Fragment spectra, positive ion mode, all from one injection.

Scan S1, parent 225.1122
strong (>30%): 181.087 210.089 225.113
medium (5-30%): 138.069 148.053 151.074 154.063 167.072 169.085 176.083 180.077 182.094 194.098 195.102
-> C12H17O4+; most likely C12H16O4 as [M+H]+. No structure assigned. Estimated probability 0.83. Elutes at 210 s.
Peak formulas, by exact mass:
225.113 = precursor
210.089 = C11H14O4+•
195.102 = C11H15O3+ (loss of CH2O)
182.094 = C10H14O3+•
181.087 = C10H13O3+ (loss of C2H4O)
180.077 = C10H12O3+•
176.083 = C11H12O2+•
154.063 = C8H10O3+•
151.074 = C9H11O2+ (loss of C3H6O2)

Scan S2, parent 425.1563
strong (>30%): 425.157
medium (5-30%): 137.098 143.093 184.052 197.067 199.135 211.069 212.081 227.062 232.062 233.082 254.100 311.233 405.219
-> Tentative composition C22H26NaO7+. Another ion of the same compound would help confirm this. Elutes at 211 s.

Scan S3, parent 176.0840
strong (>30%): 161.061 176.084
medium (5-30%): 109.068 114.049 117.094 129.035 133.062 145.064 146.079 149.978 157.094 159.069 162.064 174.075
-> Unknown. Elutes at 211 s.

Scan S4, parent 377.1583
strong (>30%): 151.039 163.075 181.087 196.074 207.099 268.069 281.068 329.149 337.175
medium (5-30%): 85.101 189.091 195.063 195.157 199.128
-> By mass alone: 85.101 C6H13+. Elutes at 212 s.

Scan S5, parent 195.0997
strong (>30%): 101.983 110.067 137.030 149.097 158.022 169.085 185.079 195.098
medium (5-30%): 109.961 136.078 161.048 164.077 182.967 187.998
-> Tentative composition C9H16NaO3+. A better scan would help confirm this. Much of the strong signal is not assigned to this ion. Elutes at 213 s.

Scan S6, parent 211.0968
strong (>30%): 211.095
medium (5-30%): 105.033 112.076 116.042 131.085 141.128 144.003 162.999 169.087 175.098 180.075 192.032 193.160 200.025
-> Tentative composition C11H15O4+. Elutes at 216 s.

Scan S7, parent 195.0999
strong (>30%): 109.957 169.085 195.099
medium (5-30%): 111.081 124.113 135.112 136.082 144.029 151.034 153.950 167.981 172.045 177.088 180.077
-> Composition C9H16NaO3+; not identified further. Another ion of the same compound would help confirm this. Elutes at 216 s.

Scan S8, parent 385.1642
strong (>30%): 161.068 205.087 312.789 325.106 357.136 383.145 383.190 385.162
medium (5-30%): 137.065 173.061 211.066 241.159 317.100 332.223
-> Tentative composition C20H26NaO6+. A better scan would help confirm this. Elutes at 216 s.

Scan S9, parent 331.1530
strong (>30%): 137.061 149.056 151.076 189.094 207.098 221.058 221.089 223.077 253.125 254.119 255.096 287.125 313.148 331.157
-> Tentative composition C19H23O5+. A better scan would help confirm this. Much of the strong signal is not assigned to this ion. Elutes at 216 s.

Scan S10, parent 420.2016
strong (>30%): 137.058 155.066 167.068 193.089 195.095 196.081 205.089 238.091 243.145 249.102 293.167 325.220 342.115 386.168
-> Tentative composition C22H30NO7+. A better scan would help confirm this. Much of the strong signal is not assigned to this ion. Elutes at 216 s.

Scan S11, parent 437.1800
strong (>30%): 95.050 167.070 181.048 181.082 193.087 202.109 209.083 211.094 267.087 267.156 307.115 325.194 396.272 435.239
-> Tentative composition C22H29O9+. A better scan would help confirm this. Much of the strong signal is not assigned to this ion. Elutes at 217 s.

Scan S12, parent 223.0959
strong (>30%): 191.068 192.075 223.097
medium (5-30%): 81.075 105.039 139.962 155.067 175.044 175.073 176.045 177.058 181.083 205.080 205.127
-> Tentative composition C12H15O4+. Much of the strong signal is not assigned to this ion. Elutes at 217 s.

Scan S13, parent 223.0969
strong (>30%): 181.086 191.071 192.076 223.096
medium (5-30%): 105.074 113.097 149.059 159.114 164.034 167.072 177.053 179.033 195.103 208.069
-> Composition C12H15O4+; not identified further. A better scan would help confirm this. Elutes at 219 s.

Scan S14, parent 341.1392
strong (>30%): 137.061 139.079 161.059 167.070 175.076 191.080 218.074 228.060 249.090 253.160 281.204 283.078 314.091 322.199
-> Composition C20H21O5+; not identified further. Much of the strong signal is not assigned to this ion. Elutes at 219 s.

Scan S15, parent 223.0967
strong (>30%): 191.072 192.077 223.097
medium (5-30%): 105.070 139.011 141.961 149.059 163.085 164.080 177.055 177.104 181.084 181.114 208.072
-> Composition C12H15O4+; not identified further. Much of the strong signal is not assigned to this ion. Elutes at 220 s.

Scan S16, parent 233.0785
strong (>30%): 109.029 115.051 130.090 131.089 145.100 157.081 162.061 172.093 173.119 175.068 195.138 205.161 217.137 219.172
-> Tentative composition C11H14NaO4+. Another ion of the same compound would help confirm this. Much of the strong signal is not assigned to this ion. Elutes at 220 s.

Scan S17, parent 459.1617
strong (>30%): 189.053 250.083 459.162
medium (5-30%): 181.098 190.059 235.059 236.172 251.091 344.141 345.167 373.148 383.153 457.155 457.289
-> Tentative composition C22H28NaO9+. Another ion of the same compound would help confirm this. Elutes at 220 s.

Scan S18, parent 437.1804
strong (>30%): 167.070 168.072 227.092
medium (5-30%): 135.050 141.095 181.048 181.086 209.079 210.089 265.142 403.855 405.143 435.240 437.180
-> Tentative composition C22H29O9+. Estimated probability 0.81. Elutes at 220 s.
Structure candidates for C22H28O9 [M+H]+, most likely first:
COc1cc(C2OC(c3cc(OC)c(O)c(OC)c3)C(CO)C2CO)cc(OC)c1O (0.18)
not listed (0.82)
Peak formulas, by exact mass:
437.180 = precursor
265.142 = C15H21O4+
227.092 = C11H15O5+
210.089 = C11H14O4+•
181.086 = C10H13O3+
167.070 = C9H11O3+

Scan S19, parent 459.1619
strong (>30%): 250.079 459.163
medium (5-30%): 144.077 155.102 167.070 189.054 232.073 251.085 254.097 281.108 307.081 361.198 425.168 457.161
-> Tentative composition C22H28NaO9+. Another ion of the same compound would help confirm this. Estimated probability 0.79. Elutes at 221 s.
Peak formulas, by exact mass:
459.163 = precursor
232.073 = C13H12O4+•
189.054 = C11H9O3+
167.070 = C9H11O3+

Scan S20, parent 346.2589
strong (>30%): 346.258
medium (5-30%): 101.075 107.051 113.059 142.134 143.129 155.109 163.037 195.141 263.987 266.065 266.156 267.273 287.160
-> Tentative composition C18H36NO5+. A better scan would help confirm this. Much of the strong signal is not assigned to this ion. Elutes at 222 s.

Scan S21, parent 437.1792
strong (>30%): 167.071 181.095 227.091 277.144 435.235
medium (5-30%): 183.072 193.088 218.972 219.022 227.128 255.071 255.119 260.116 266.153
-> Tentative composition C22H29O9+. A better scan would help confirm this. Elutes at 223 s.

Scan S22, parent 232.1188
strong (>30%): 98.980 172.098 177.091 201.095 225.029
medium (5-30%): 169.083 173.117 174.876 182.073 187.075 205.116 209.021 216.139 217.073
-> Tentative composition C10H18NO5+. A better scan would help confirm this. Much of the strong signal is not assigned to this ion. Elutes at 223 s.

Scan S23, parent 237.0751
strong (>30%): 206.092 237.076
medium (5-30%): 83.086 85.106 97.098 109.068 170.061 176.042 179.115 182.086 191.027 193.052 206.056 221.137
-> Tentative composition C12H13O5+. A better scan would help confirm this. Much of the strong signal is not assigned to this ion. Elutes at 224 s.

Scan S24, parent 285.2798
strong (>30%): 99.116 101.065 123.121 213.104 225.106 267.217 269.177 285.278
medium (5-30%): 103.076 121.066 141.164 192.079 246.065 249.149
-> Tentative composition C18H37O2+. Much of the strong signal is not assigned to this ion. Elutes at 225 s.

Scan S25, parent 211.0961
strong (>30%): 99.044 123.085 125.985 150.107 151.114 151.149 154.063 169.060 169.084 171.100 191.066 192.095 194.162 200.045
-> Neutral losses: C2H2O to 169.084. Elutes at 226 s.

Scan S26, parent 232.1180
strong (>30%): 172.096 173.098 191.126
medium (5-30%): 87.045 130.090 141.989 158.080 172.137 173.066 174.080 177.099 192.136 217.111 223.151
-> Tentative composition C10H18NO5+. A better scan would help confirm this. Much of the strong signal is not assigned to this ion. Elutes at 226 s.

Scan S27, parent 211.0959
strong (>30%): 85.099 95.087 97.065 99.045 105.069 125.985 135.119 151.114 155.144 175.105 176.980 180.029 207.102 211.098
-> Tentative composition C11H15O4+. A better scan would help confirm this. Much of the strong signal is not assigned to this ion. Elutes at 227 s.

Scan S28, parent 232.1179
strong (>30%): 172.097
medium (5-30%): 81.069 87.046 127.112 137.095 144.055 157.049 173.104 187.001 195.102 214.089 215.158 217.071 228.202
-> Tentative composition C10H18NO5+. Estimated probability 0.68. Elutes at 227 s.
Structure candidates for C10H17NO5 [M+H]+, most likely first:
2-[acetyl(2-acetyloxyethyl)amino]ethyl acetate, CC(=O)OCCN(CCOC(C)=O)C(C)=O (0.08)
CC(=O)OC1C(O)C(O)C2CCC1(O)N2C (in silico) (0.04)
not listed (0.88)
Peak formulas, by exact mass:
172.097 = C8H14NO3+ (loss of C2H4O2)
157.049 = C7H9O4+ (loss of C3H9NO)
137.095 = C9H13O+ (loss of CH5NO4)
127.112 = C8H15O+
81.069 = C6H9+

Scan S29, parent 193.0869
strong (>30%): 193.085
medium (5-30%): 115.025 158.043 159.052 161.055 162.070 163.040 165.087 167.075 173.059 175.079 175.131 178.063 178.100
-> Tentative composition C11H13O3+. Much of the strong signal is not assigned to this ion. Elutes at 229 s.

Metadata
Source: Homo sapiens
Mass spectrometer: maXis
Preparation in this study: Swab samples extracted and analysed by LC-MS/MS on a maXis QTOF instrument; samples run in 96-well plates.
Sample: material: skin of right hand
Project: Amazon skin and environmental samples
